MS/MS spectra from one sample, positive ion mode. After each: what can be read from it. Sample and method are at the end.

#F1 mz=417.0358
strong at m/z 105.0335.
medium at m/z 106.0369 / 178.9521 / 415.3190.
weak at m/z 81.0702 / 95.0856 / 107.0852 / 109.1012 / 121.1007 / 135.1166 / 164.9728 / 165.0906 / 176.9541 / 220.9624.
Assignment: Low-mass fragments fit 135.1166 C10H15+, 109.1012 C8H13+, 95.0856 C7H11+, 81.0702 C6H9+. Formula: undetermined. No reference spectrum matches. Collision energy 28.

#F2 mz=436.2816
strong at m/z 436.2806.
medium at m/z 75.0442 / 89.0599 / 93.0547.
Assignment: Tentatively the lipid LPE 16:0 (C21H44NO7P, [M+H-H2O]+). This ion alone may not settle the call. Confidence 0.54. Collision energy 28.
Assigned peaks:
75.0442 C3H7O2+
93.0547 C3H9O3+
436.2806 C21H43NO6P+ (precursor)

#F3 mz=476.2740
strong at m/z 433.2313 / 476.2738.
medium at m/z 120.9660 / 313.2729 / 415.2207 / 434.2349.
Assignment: Tentatively the lipid LPE 16:0 (C21H44NO7P, [M+Na]+). Confidence 0.61. Collision energy 28.
Assigned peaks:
313.2729 C19H37O3+
415.2207 C19H37NaO6P+ (loss of C2H7NO)
433.2313 C19H39NaO7P+ (loss of C2H5N)
476.2738 C21H44NNaO7P+ (precursor)

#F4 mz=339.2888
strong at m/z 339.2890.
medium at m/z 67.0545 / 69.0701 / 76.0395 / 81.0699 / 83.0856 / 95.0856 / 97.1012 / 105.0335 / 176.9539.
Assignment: Tentatively the lipid MG 18:1 (C21H40O4, [M+H-H2O]+). Confidence 0.62. Collision energy 28.
Assigned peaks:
67.0545 C5H7+
69.0701 C5H9+
81.0699 C6H9+
83.0856 C6H11+
95.0856 C7H11+
97.1012 C7H13+
105.0335 C7H5O+
339.2890 C21H39O3+ (precursor)

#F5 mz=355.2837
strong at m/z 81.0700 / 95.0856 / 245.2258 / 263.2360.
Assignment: Probably MG 18:2, C21H38O4, as [M+H]+. Confidence 0.80. Collision energy 28.
Assigned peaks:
81.0700 C6H9+
95.0856 C7H11+
245.2258 C18H29+
263.2360 C18H31O+ (loss of C3H8O3)

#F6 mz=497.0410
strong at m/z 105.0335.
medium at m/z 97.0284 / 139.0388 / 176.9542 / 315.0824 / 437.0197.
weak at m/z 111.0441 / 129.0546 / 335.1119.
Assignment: Losses from the precursor: C2H4O2 to 437.0197. Low-mass fragments fit 139.0388 C7H7O3+, 129.0546 C6H9O3+, 111.0441 C6H7O2+, 97.0284 C5H5O2+. Formula: undetermined. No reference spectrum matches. Collision energy 28.

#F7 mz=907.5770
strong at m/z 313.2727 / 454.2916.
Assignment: Composition C42H89N2O14P2+; not identified further. Likely class: Glycerophospholipids. Confidence 1.00. Collision energy 28.
Assigned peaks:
313.2727 C19H37O3+
454.2916 C21H45NO7P+

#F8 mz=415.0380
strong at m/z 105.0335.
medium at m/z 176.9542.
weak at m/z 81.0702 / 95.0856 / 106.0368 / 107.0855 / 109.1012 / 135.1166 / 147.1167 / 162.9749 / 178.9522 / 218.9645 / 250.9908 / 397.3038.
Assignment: Low-mass fragments fit 135.1166 C10H15+, 95.0856 C7H11+. Ranked ion formulas (unconfirmed): C14H17N4O5P2S+ (score 0.37, explains 91%); C17H20BrO7+ (score 0.09, explains 81%). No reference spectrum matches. Collision energy 28.
